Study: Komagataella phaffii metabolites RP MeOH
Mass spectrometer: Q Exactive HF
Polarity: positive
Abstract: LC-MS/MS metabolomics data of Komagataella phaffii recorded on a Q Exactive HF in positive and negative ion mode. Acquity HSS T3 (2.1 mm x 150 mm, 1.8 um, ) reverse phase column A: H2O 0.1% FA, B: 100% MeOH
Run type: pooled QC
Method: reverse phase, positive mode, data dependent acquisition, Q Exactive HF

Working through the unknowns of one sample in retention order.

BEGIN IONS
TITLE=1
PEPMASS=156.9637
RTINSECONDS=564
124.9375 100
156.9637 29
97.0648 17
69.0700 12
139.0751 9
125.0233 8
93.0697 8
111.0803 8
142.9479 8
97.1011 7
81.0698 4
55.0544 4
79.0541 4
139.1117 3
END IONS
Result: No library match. No confident formula. Mass differences fit CH4O to 124.9375.

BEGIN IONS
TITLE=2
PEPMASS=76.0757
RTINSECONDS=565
58.0654 100 C3H8N+ (H2O lost)
59.0731 94
76.0757 57 C3H10NO+ (precursor)
END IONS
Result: [M+H]+ of C3H9NO; best candidate, uncertain: Trimethylamine N-oxide, C[N+](C)(C)[O-]. Likely class: Organonitrogen compounds.
Ranked candidates for C3H9NO [M+H]+: Trimethylamine N-oxide, C[N+](C)(C)[O-] 0.55; something else 0.45

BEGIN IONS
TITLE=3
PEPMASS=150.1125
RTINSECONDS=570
74.0600 100 C3H8NO+ (C3H8O2 lost)
107.0728 19
62.9818 18
120.0030 14
103.9664 14
105.0698 12
122.0319 12
52.9376 7
52.0148 6
78.9803 6
END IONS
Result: Tentative composition C6H16NO3+.
Ranked candidates for C6H15NO3 [M+H]+: CC(NCCCO)C(O)O 0.19; CC(CO)NC(C)C(O)O (in silico) 0.05; something else 0.76

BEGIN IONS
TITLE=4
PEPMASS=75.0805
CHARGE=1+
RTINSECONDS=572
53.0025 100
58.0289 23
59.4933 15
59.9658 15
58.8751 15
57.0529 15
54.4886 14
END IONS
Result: Ion C4H11O+, likely [M+H]+ of C4H10O; structure open.

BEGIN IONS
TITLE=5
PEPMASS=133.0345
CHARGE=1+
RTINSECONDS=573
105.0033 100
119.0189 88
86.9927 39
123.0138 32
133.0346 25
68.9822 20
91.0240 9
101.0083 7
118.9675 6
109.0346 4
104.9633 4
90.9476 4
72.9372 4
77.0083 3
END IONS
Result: Reads as magnesium adduct ion (MgC3H9O4+).

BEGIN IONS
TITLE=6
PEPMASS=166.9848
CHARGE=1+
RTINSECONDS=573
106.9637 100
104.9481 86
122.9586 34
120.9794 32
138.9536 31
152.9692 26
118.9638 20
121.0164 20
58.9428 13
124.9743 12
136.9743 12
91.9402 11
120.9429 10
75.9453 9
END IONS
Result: Likely inorganic or metal-containing ion.

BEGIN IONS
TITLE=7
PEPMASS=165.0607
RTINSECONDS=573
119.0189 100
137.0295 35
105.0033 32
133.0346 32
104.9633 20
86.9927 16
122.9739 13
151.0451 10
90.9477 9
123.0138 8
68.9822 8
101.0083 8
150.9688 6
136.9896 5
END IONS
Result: Reads as magnesium adduct ion (MgC4H13O5+).

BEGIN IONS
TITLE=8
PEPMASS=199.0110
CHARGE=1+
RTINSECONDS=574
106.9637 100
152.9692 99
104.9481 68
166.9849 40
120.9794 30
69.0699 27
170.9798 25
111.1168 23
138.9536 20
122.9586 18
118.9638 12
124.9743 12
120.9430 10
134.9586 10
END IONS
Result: Likely inorganic or metal-containing ion.
